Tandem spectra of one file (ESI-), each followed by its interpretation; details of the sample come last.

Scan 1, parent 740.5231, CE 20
196.0338 21
255.2579 30
277.2171 132 C18H29O2-
279.2311 999 C18H31O2-
280.2376 173
281.2494 422 C18H33O2-
282.2508 109
284.2742 25
478.2849 23
740.5274 342 C41H75NO8P- (precursor)
ID: Tentatively the lipid PE 36:3 (C41H76NO8P, [M-H]-). Estimated probability 0.50. Elutes at 4.3 min.

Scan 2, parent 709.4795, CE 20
152.9937 65
255.2345 329 C16H31O2-
277.2182 999 C18H29O2-
278.2157 44
279.2307 21
281.2477 97 C18H33O2-
709.4869 41 C40H70O8P- (precursor)
ID: Tentatively CCC=CCC=CCC=CCCCCCCCC(=O)OC(COC(=O)CCCCCCCC=CCCCCCCCC)COP(=O)(O)OC or a related isomer (C40H71O8P, [M-H]-). Class: Glycerophospholipids. Estimated probability 0.53. Elutes at 4.0 min.
Structure candidates for C40H71O8P [M-H]-, most likely first: CCC=CCC=CCC=CCCCCCCCC(=O)OC(COC(=O)CCCCCCCC=CCCCCCCCC)COP(=O)(O)OC: 0.20; CCC=CCC=CCC=CCCCCCCCC(=O)OC(COC(=O)CCCCCCCC=CCCCCCCC)COP(=O)(O)OCC: 0.12; other: 0.68

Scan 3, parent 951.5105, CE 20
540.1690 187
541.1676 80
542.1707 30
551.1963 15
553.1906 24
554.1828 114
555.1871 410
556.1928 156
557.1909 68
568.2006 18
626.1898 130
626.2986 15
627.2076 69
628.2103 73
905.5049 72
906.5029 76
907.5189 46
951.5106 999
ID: Losses from the precursor: CO2 to 907.5189, CH2O2 to 905.5049. Elutes at 4.5 min.

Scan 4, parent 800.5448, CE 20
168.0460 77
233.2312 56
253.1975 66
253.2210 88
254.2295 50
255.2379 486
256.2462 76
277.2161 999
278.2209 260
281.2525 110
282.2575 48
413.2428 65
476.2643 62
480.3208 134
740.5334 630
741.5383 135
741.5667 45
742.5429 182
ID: Ion C43H79NO10P-, likely [M+HCOO]- of C42H78NO8P; structure open. Elutes at 4.1 min.

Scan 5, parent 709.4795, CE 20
140.0144 30
255.2321 343 C16H31O2-
277.2179 999 C18H29O2-
281.2504 38
452.2704 32
ID: Tentatively CCC=CCC=CCC=CCCCCCCCC(=O)OC(COC(=O)CCCCCCCC=CCCCCCCCC)COP(=O)(O)OC or a related isomer (C40H71O8P, [M-H]-). Class: Glycerophospholipids. Estimated probability 0.53. Elutes at 4.0 min.
Structure candidates for C40H71O8P [M-H]-, most likely first: CCC=CCC=CCC=CCCCCCCCC(=O)OC(COC(=O)CCCCCCCC=CCCCCCCCC)COP(=O)(O)OC: 0.20; CCC=CCC=CCC=CCCCCCCCC(=O)OC(COC(=O)CCCCCCCC=CCCCCCCC)COP(=O)(O)OCC: 0.12; other: 0.68

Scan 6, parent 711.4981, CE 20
167.0100 23
210.0002 32
227.7476 36
253.2175 177 C16H29O2-
255.2375 196
277.2170 999 C18H29O2-
277.3192 57
278.2079 66
278.2245 233
279.2320 618 C18H31O2-
279.2880 51
281.2501 238 C18H33O2-
283.2635 429 C18H35O2-
284.2711 57
451.2765 88
452.2737 42
699.0837 23
711.5010 182 C40H72O8P- (precursor)
ID: Ion C40H72O8P-, likely [M-H]- of C40H73O8P; structure open. Estimated probability 0.96. Elutes at 4.2 min.
Structure candidates for C40H73O8P [M-H]-, most likely first: CCC=CCC=CCC=CCCCCCCCC(=O)OC(COC(=O)CCCCCCCCCCCCCCCCC)COP(=O)(O)OC: 0.30; other: 0.70

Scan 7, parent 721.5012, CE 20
152.9989 21
171.0105 20
255.2331 999 C16H31O2-
256.2337 128
256.2507 67
256.3058 44
277.2255 53
721.4955 377 C38H74O10P- (precursor)
ID: Ion formula probably C38H74O10P-. Elutes at 4.0 min.

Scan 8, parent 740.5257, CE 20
140.0144 26
196.0421 32
207.1471 35
224.0692 25
255.2395 80
277.2169 999 C18H29O2-
278.2213 211
278.3161 77
279.2274 177
281.2610 31
283.2667 371
284.2637 47
480.3152 65
740.5186 301 C41H75NO8P- (precursor)
ID: Ion C41H75NO8P-, likely [M-H]- of C41H76NO8P; structure open. This scan alone may not settle the call. Estimated probability 0.93. Elutes at 4.4 min.

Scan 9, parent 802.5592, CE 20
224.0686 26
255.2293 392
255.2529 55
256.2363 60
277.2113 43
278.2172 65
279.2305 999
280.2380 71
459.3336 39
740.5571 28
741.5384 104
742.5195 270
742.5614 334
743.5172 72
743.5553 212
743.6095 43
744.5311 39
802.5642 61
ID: The ion is C43H81NO10P-. Elutes at 4.2 min.

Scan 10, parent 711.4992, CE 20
100.9361 32
196.0421 30
253.2174 93 C16H29O2-
255.2350 399 C16H31O2-
277.2178 999 C18H29O2-
278.2191 214
279.2320 997 C18H31O2-
280.2298 32
281.2457 32
283.2648 409 C18H35O2-
284.2655 56
349.8237 21
433.2641 44
451.2875 36
452.2625 40
711.4937 174 C40H72O8P- (precursor)
ID: Ion C40H72O8P-, likely [M-H]- of C40H73O8P; structure open. Class: Glycerophospholipids. Estimated probability 0.95. Elutes at 4.2 min.
Structure candidates for C40H73O8P [M-H]-, most likely first: CCC=CCC=CCC=CCCCCCCCC(=O)OC(COC(=O)CCCCCCCCCCCCCCCCC)COP(=O)(O)OC: 0.30; other: 0.70

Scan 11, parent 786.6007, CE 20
110.9848 548 CH4O4P-
116.9021 42
277.2111 35
281.2599 20
549.1191 103
767.0817 21
786.5945 999 C44H85NO8P- (precursor)
ID: Ion formula probably C44H85NO8P-. Estimated probability 0.56. Elutes at 4.6 min.

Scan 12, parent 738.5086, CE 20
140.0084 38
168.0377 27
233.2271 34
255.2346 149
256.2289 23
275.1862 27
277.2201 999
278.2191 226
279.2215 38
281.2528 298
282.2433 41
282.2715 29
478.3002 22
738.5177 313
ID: Ion formula probably C41H73NO8P-. This scan alone may not settle the call. Elutes at 4.1 min.

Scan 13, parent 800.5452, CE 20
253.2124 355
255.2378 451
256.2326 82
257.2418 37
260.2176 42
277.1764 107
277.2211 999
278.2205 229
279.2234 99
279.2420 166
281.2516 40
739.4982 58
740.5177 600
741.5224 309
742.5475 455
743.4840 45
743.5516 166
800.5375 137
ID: The ion is C43H79NO10P-. This scan alone may not settle the call. Some main peaks are unassigned, so the spectrum may be mixed. Elutes at 4.1 min.

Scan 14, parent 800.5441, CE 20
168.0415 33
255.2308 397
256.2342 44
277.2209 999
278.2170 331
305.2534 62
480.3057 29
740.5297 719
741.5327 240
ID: The ion is C43H79NO10P-. Elutes at 4.1 min.

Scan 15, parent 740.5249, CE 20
140.0087 23
255.2318 125 C16H31O2-
256.2307 27
277.2172 316 C18H29O2-
278.2093 25
278.2281 53
279.2311 999 C18H31O2-
279.2628 57
280.2379 295
281.2523 612
282.2546 41
283.2651 26
284.2762 21
740.5317 443 C41H75NO8P- (precursor)
ID: Tentatively the lipid PE 36:3 (C41H76NO8P, [M-H]-). Estimated probability 0.51. Elutes at 4.3 min.

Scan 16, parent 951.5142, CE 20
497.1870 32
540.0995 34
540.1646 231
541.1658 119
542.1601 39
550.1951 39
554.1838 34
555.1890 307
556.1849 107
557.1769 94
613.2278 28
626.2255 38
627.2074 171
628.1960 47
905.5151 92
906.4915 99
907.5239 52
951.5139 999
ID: Losses from the precursor: CO2 to 907.5239, CH3NO to 906.4915, CH2O2 to 905.5151. Elutes at 4.6 min.

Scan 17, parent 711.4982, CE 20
167.0108 67 C4H8O5P-
253.2171 322 C16H29O2-
255.2331 105 C16H31O2-
260.2325 28
264.2620 31
277.2156 999 C18H29O2-
278.2207 323
279.2330 321 C18H31O2-
280.2370 41
281.2424 54
281.2580 47
282.2202 49
283.2657 402 C18H35O2-
284.2640 100
451.2939 32
452.2884 114
698.9352 28
711.4998 253 C40H72O8P- (precursor)
ID: Ion C40H72O8P-, likely [M-H]- of C40H73O8P; structure open. Estimated probability 0.94. Elutes at 4.2 min.
Structure candidates for C40H73O8P [M-H]-, most likely first: CCC=CCC=CCC=CCCCCCCCC(=O)OC(COC(=O)CCCCCCCCCCCCCCCCC)COP(=O)(O)OC: 0.30; other: 0.70

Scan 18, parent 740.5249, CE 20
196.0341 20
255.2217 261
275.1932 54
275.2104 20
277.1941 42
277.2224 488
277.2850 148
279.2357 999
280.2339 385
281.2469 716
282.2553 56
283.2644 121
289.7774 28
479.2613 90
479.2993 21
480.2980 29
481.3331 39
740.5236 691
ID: The ion is C41H75NO8P-. Elutes at 4.3 min.

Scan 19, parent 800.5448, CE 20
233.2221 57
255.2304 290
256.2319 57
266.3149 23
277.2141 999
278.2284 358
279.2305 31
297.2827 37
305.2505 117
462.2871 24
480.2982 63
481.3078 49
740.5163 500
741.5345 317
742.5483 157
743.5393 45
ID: The ion is C43H79NO10P-. This scan alone may not settle the call. Elutes at 4.1 min.

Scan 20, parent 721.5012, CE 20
255.2347 999 C16H31O2-
256.2357 193
277.2219 26
391.2237 37
466.2622 20
483.2825 27
721.5010 357 C38H74O10P- (precursor)
ID: Ion formula probably C38H74O10P-. Elutes at 4.0 min.

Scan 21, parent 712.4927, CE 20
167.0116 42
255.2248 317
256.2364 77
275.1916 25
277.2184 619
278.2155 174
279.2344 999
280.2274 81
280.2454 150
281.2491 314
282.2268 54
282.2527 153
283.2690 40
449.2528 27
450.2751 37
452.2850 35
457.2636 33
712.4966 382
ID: Tentatively CCC=CCC=CCC=CCCCCCCCCCC(=O)OC(COC(=O)CCCCCCCCCCCCCCC)COP(=O)(O)OC or a related isomer (C40H73O8P, [M-H]-). Class: Glycerophospholipids. What was isolated is the M+1 isotope of that ion. Estimated probability 0.51. Elutes at 4.1 min.

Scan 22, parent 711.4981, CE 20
161.8942 22
196.0521 26
253.2184 131 C16H29O2-
255.2334 141 C16H31O2-
255.2566 23
277.2155 999 C18H29O2-
277.3335 142
278.2209 171
279.2305 574
281.2424 28
283.2346 23
283.2663 330 C18H35O2-
284.2668 73
434.2679 31
451.2923 56
711.4943 243 C40H72O8P- (precursor)
ID: Ion C40H72O8P-, likely [M-H]- of C40H73O8P; structure open. This scan alone may not settle the call. Estimated probability 0.83. Elutes at 4.2 min.
Structure candidates for C40H73O8P [M-H]-, most likely first: CCC=CCC=CCC=CCCCCCCCC(=O)OC(COC(=O)CCCCCCCCCCCCCCCCC)COP(=O)(O)OC: 0.39; CCC=CCC=CCC=CCCCCCCCC(=O)OC(COC(=O)CCCCCCCCCCCCCCCC)COP(=O)(O)OCC: 0.03; CCCCCC=CCC=CCCCCCCCCCC(=O)OC(COC(=O)CCCCCCCC=CCCCCCC)COP(=O)(O)OC: 0.03; other: 0.55

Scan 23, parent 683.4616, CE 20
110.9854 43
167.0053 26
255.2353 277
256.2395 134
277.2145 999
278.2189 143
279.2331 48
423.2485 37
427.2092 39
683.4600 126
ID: The ion is C38H68O8P-. This scan alone may not settle the call. Some main peaks are unassigned, so the spectrum may be mixed. Elutes at 3.9 min.

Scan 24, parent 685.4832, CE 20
110.9889 21
167.0112 28
185.0129 225
255.2328 492 C16H31O2-
256.2279 43
256.2455 21
277.2133 26
278.2145 20
278.7007 32
279.2327 999 C18H31O2-
280.2367 104
281.2501 29
403.2091 20
423.2499 56 C20H40O7P-
423.4380 43
424.2578 50
685.4788 185 C38H70O8P- (precursor)
ID: Tentatively CCCCCCCC=CCCCCCCCC(=O)OCC(COP(=O)(O)OC)OC(=O)CCCCCCCC=CCCCCCCC or a related isomer (C38H71O8P, [M-H]-). Estimated probability 0.53. Elutes at 4.0 min.
Structure candidates for C38H71O8P [M-H]-, most likely first: CCCCCC=CCC=CCCCCCCCC(=O)OCC(COP(=O)(O)OC)OC(=O)CCCCCCCCCCCCCCC (in silico): 0.13; CCCCCCC=CCCCCCCCC(=O)OCC(COP(=O)(O)OC)OC(=O)CCCCCCCC=CCCCCCCCC: 0.11; CCCCCCCC=CCCCCCCCC(=O)OCC(COP(=O)(O)OC)OC(=O)CCCCCCCC=CCCCCCCC: 0.04; other: 0.72

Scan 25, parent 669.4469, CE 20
152.9924 280
253.2177 36
255.2342 999 C16H31O2-
256.2332 117
257.2467 63 C16H33O2-
277.2148 158
278.2228 155
279.2319 30
365.2902 32
391.2132 138
392.2251 90
409.2238 79
409.2437 101
410.2268 49
413.1948 25
413.2162 45
413.3548 26
669.4454 280 C37H66O8P- (precursor)
ID: [M-H]- of PA 34:3, C37H67O8P. This scan alone may not settle the call. Estimated probability 0.93. Elutes at 4.6 min.

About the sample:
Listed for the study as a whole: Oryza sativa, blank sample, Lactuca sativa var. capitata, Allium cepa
Mass spectrometer: Waters Xevo G2 Q-Tof
Run details: tissue: leaf, stem; organism: Eutrema japonicum
Study: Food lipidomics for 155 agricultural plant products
